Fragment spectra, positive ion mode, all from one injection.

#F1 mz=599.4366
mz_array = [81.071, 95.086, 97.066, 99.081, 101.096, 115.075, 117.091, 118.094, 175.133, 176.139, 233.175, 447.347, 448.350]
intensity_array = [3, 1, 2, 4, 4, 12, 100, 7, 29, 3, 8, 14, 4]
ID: Tentatively PPG (10), CC(O)COC(C)COC(C)COC(C)COC(C)COC(C)COC(C)COC(C)COC(C)COC(C)CO (C30H62O11, [M+H]+). Confidence 0.51. Observed at 266 s.
Peak assignments: 99.081 C6H11O+; 101.096 C6H13O+; 115.075 C6H11O2+; 117.091 C6H13O2+; 175.133 C9H19O3+; 233.175 C12H25O4+
Candidates for C30H62O11 [M+H]+, with the chance of each: PPG (10), CC(O)COC(C)COC(C)COC(C)COC(C)COC(C)COC(C)COC(C)COC(C)COC(C)CO, p=0.51; CC(O)COC(C)COC(C)COC(C)COC(C)COCC(C)OCC(C)OCC(C)OCC(C)OCC(C)O, p=0.09; something else, p=0.40

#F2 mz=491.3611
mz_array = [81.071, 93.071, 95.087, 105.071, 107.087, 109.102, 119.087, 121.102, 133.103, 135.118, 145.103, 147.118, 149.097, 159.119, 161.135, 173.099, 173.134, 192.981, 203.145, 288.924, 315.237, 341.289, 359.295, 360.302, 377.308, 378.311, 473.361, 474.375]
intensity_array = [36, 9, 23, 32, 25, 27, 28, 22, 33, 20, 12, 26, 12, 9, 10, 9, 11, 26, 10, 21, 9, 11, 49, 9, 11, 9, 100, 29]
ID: By mass alone: 105.071 C8H9+, 95.087 C7H11+, 93.071 C7H9+, 81.071 C6H9+. Observed at 264 s.

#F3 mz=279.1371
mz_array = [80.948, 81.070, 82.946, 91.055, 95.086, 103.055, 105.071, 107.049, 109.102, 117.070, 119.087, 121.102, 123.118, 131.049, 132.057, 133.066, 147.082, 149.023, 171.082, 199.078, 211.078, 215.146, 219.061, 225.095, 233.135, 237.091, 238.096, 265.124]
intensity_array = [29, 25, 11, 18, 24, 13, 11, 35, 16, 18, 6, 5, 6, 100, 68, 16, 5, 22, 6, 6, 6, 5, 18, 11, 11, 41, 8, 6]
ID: Ranked ion formulas (unconfirmed): C19H19O2+ 0.51; C11H23N2O4S+ 0.36. If C19H19O2+: peaks explained: 265.124 C18H17O2+, 237.091 C16H13O2+, 133.066 C9H9O+, 131.049 C9H7O+, 121.102 C9H13+, 117.070 C9H9+, 109.102 C8H13+, 107.049 C7H7O+, 95.086 C7H11+, 91.055 C7H7+, 81.070 C6H9+. Observed at 258 s.

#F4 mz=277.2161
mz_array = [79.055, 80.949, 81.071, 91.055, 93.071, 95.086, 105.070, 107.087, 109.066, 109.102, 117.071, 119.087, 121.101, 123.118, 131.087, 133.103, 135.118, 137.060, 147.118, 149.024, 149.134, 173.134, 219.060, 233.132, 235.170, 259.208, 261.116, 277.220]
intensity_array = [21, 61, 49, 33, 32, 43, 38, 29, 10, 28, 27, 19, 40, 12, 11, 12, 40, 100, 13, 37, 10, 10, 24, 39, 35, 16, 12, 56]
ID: By mass alone: 147.118 C11H15+, 121.101 C9H13+, 109.066 C7H9O+, 105.070 C8H9+, 95.086 C7H11+, 93.071 C7H9+, 91.055 C7H7+, 81.071 C6H9+, 79.055 C6H7+. Possible markers: 91.055 (benzyl or tropylium). Observed at 264 s.

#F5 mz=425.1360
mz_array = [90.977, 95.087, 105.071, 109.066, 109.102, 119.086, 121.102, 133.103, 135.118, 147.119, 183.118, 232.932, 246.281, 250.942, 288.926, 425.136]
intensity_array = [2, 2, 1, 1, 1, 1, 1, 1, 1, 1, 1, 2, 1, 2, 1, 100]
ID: By mass alone: 135.118 C10H15+, 121.102 C9H13+, 119.086 C9H11+, 109.102 C8H13+, 109.066 C7H9O+, 105.071 C8H9+, 95.087 C7H11+. Observed at 266 s.

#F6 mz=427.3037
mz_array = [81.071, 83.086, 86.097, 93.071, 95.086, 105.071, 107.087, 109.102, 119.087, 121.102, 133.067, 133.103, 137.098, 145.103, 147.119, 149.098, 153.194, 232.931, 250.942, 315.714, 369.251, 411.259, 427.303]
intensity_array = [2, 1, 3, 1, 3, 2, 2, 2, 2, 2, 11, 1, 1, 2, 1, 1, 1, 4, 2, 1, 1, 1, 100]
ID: By mass alone: 121.102 C9H13+, 107.087 C8H11+, 95.086 C7H11+, 93.071 C7H9+, 86.097 C5H12N+, 83.086 C6H11+, 81.071 C6H9+. Possible markers: 86.097 (leucine or isoleucine immonium). Observed at 256 s.

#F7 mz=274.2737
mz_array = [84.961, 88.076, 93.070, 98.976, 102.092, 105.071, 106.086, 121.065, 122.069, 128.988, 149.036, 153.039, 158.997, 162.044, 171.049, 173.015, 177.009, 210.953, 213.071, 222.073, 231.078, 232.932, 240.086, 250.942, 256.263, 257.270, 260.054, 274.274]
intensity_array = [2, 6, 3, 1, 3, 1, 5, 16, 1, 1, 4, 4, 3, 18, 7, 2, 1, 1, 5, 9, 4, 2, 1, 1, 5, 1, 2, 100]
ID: Ion formula probably C16H36NO2+. This scan alone may not settle the call. Observed at 265 s.

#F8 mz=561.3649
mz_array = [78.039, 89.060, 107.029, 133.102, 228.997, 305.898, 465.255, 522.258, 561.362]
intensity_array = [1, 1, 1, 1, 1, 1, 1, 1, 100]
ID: Ion formula C27H54NaO10+; adduct and structure open. Another ion of the same compound would help confirm this. Observed at 258 s.

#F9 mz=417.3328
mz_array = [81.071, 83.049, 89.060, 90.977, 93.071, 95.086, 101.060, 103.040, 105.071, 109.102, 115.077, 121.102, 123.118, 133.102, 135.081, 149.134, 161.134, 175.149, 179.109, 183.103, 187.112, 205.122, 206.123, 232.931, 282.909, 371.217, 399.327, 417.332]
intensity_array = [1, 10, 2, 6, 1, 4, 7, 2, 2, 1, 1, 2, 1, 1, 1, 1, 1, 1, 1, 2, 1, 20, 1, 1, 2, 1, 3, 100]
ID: By mass alone: 135.081 C9H11O+, 133.102 C10H13+, 109.102 C8H13+, 105.071 C8H9+, 103.040 C4H7O3+, 95.086 C7H11+, 93.071 C7H9+, 89.060 C4H9O2+, 81.071 C6H9+. Ranked ion formulas (unconfirmed): C22H45N2O5+ 0.43. Observed at 262 s.

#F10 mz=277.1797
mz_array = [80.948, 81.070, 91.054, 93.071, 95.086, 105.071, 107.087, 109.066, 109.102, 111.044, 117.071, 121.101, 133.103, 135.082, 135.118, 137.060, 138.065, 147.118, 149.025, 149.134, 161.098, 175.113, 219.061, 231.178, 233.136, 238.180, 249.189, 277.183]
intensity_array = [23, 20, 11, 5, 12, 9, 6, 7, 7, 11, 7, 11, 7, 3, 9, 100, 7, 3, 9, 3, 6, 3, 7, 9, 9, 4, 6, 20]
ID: Ion formula C17H25O3+; adduct and structure open. This scan alone may not settle the call. Confidence 0.96. Observed at 262 s.
Peak assignments: 81.070 C6H9+ (C11H16O3 lost); 91.054 C7H7+ (C10H18O3 lost); 93.071 C7H9+ (C10H16O3 lost); 95.086 C7H11+ (C10H14O3 lost); 105.071 C8H9+ (C9H16O3 lost); 107.087 C8H11+ (C9H14O3 lost); 111.044 C6H7O2+ (C11H18O lost); 121.101 C9H13+ (C8H12O3 lost); 137.060 C8H9O2+ (C9H16O lost); 277.183 C17H25O3+ precursor
Candidates for C17H24O3 [M+H]+, with the chance of each: Onchidal, C=C1CCCC(C)(C)C1CC=C(C=O)C=COC(C)=O, p=0.11; (3-formyl-7,11-dimethyldodeca-1,3,6,10-tetraenyl) acetate, CC(=O)OC=CC(C=O)=CCC=C(C)CCC=C(C)C, p=0.05; CC(=O)OC=CC(C=O)=CCC1C(C)=CCCC1(C)C, p=0.04; something else, p=0.80

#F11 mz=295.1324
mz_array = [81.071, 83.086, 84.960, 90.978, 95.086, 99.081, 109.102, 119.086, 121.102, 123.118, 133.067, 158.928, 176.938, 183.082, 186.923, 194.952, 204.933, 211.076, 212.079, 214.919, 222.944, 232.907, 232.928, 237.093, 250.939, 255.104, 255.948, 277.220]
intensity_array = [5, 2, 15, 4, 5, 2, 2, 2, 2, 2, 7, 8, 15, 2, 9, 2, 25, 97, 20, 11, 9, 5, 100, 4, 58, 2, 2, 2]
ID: By mass alone: 95.086 C7H11+, 81.071 C6H9+. Observed at 259 s.

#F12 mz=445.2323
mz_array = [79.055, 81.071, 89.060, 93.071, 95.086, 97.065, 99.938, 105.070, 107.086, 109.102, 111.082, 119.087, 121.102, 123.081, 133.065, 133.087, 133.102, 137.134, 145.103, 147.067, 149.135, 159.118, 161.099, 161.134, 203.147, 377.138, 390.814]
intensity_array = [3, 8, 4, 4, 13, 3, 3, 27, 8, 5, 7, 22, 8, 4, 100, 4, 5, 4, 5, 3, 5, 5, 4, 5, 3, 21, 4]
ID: Ion formula probably C22H34N2NaO6+. Another ion of the same compound would help confirm this. Confidence 0.71. Observed at 265 s.
Peak assignments: 81.071 C6H9+; 93.071 C7H9+; 95.086 C7H11+; 105.070 C8H9+; 107.086 C8H11+; 121.102 C9H13+; 133.065 C9H9O+

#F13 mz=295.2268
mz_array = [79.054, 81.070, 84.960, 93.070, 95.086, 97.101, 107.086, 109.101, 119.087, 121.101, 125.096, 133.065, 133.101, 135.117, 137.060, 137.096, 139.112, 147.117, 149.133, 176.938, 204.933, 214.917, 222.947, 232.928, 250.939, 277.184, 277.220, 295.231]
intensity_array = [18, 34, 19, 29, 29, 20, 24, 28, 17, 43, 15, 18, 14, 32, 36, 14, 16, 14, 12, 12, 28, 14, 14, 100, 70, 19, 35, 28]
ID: Ion formula probably C18H31O3+. Confidence 0.56. Observed at 263 s.
Peak assignments: 79.054 C6H7+; 81.070 C6H9+; 93.070 C7H9+; 95.086 C7H11+; 97.101 C7H13+ (C11H18O3 lost); 107.086 C8H11+ (C10H20O3 lost); 109.101 C8H13+ (C10H18O3 lost); 121.101 C9H13+ (C9H18O3 lost); 125.096 C8H13O+ (C10H18O2 lost); 133.065 C9H9O+ (C9H22O2 lost); 133.101 C10H13+ (C8H18O3 lost); 135.117 C10H15+ (C8H16O3 lost); 137.060 C8H9O2+ (C10H22O lost); 137.096 C9H13O+ (C9H18O2 lost); 139.112 C9H15O+ (C9H16O2 lost); 147.117 C11H15+ (C7H16O3 lost); 149.133 C11H17+ (C7H14O3 lost)

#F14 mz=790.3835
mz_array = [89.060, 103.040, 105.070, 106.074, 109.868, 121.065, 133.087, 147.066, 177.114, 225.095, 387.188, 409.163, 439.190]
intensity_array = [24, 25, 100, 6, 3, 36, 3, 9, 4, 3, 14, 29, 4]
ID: Ion formula probably C44H56NO12+. Another ion of the same compound would help confirm this. Confidence 0.75. Observed at 267 s.
Peak assignments: 105.070 C8H9+; 121.065 C8H9O+; 147.066 C6H11O4+; 387.188 C15H31O11+; 409.163 C24H25O6+

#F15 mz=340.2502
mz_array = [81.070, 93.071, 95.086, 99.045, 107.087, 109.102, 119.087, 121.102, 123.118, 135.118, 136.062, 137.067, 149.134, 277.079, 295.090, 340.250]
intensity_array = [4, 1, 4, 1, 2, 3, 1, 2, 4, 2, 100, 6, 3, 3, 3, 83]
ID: Unknown. Observed at 267 s.

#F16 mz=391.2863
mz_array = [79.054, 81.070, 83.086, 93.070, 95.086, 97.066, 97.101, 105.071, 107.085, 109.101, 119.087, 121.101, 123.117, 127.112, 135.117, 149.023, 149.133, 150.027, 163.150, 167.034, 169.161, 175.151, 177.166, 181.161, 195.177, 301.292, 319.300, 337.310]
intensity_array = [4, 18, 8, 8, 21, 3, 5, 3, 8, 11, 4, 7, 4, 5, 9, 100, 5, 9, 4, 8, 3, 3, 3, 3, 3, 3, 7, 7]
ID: Ion C24H39O4+, likely [M+H]+ of C24H38O4; structure open. Confidence 0.86. Observed at 259 s.
Peak assignments: 79.054 C6H7+; 81.070 C6H9+; 83.086 C6H11+; 93.070 C7H9+; 95.086 C7H11+; 97.101 C7H13+; 107.085 C8H11+; 109.101 C8H13+; 121.101 C9H13+; 123.117 C9H15+; 127.112 C8H15O+; 135.117 C10H15+; 149.023 C8H5O3+; 149.133 C11H17+; 167.034 C8H7O4+; 319.300 C22H39O+ (C2O3 lost)

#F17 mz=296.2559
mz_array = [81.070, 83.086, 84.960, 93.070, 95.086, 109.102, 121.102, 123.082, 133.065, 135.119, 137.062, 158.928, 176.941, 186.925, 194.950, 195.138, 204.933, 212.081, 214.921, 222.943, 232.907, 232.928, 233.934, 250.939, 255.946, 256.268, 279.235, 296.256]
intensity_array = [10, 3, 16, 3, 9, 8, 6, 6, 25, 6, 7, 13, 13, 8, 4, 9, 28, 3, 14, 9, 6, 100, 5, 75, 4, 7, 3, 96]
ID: Likely inorganic or metal-containing ion. Confidence 0.80. Observed at 261 s.

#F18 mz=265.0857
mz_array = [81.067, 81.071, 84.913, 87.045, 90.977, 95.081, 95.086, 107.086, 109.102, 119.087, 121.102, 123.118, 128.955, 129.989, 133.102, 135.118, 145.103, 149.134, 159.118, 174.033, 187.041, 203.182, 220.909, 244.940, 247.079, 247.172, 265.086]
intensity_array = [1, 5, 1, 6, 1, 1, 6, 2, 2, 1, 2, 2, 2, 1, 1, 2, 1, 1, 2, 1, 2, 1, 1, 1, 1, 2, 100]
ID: By mass alone: 123.118 C9H15+, 109.102 C8H13+, 107.086 C8H11+, 95.086 C7H11+, 87.045 C4H7O2+, 81.071 C6H9+. Observed at 262 s.

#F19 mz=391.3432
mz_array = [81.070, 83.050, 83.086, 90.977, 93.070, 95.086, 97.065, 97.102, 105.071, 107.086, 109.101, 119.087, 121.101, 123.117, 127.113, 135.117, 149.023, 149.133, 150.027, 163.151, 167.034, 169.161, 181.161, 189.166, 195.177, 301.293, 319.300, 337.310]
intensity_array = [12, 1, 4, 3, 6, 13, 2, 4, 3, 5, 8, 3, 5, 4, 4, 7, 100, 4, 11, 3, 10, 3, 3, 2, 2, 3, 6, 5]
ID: By mass alone: 135.117 C10H15+, 121.101 C9H13+, 109.101 C8H13+, 107.086 C8H11+, 95.086 C7H11+, 93.070 C7H9+, 81.070 C6H9+. Observed at 260 s.

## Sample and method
Organism or sample type: Zea mays
Mass spectrometer: Q-Exactive
Preparation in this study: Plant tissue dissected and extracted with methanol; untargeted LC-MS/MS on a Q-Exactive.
Treatment: untreated control
Material: corn plant tissue
Extract: methanol
Study: Corn-Bacillus Interaction V
Keywords: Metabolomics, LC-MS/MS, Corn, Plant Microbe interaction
